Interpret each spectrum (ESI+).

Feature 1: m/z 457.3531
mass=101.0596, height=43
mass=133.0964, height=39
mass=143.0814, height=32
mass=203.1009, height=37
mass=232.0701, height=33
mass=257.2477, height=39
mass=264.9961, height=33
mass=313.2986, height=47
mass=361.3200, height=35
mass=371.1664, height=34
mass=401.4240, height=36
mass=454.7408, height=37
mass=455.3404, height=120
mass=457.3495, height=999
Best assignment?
Fragments with one fitting formula: 133.0964 C5H13N2O2+. It comes off at 7.5 min.

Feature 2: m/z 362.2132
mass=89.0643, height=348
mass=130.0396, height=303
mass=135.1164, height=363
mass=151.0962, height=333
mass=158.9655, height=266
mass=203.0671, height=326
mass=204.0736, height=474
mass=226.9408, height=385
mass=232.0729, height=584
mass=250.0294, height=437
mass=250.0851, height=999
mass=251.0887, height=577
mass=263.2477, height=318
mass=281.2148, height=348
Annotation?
Likely Octocrylene, CCCCC(CC)COC(=O)C(C#N)=C(c1ccccc1)c1ccccc1 (C24H27NO2, [M+H]+). Much of the strong signal is not assigned to this ion. It comes off at 7.5 min.

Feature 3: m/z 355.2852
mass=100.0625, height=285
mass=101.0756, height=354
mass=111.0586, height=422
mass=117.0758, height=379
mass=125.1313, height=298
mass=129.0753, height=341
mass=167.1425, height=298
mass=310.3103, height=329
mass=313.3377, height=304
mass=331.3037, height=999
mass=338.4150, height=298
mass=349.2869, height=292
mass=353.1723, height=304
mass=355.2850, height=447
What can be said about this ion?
Best ion formula, uncertain: C21H39O4+. This scan alone may not settle the call. Much of the strong signal is not assigned to this ion. It comes off at 7.8 min.

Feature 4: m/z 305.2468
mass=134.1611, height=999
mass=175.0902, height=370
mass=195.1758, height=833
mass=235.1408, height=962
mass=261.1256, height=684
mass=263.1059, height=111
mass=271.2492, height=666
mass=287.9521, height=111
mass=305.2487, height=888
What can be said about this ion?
The ion is C18H34NaO2+. Another ion of the same compound would help confirm this. It comes off at 7.9 min.

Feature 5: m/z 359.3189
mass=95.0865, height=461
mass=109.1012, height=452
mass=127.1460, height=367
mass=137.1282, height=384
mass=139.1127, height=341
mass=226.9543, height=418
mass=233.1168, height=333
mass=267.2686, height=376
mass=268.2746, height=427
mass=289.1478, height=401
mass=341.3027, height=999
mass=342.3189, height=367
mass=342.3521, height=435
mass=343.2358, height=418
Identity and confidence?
Peaks explained: 341.3027 C21H41O3+, 109.1012 C8H13+, 95.0865 C7H11+. A weak lead: MG 18:0, C21H42O4, [M+H]+. Much of the strong signal is not assigned to this ion. It comes off at 7.9 min.

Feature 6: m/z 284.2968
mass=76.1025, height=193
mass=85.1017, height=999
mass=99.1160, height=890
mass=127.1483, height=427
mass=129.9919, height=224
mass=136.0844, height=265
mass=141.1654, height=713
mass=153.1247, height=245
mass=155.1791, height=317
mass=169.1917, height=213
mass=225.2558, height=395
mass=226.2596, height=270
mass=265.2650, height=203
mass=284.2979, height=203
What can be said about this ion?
Fragments with one fitting formula: 127.1483 C9H19+, 85.1017 C6H13+. It comes off at 8.1 min.

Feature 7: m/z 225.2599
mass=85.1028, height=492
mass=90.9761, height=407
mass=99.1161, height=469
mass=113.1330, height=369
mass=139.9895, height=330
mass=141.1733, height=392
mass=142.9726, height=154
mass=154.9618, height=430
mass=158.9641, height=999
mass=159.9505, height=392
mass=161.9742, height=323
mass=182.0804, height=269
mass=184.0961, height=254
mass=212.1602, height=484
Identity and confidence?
Fragment formulas: 113.1330 C8H17+, 99.1161 C7H15+. Best ion formula, uncertain: C16H33+. Much of the strong signal is not assigned to this ion. It comes off at 8.1 min.

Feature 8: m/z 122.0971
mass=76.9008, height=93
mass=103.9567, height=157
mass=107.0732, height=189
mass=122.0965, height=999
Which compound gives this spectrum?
Ion C8H12N+, likely [M+H]+ of C8H11N; structure open. It comes off at 9.5 min.

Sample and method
Organism or sample type: Homo sapiens
MS platform: maXis
Run details: material: hand skin swab; method: C18 reverse phase, ESI positive, maXis; extract: ethanol-water (1:1); clinical group: healthy
Data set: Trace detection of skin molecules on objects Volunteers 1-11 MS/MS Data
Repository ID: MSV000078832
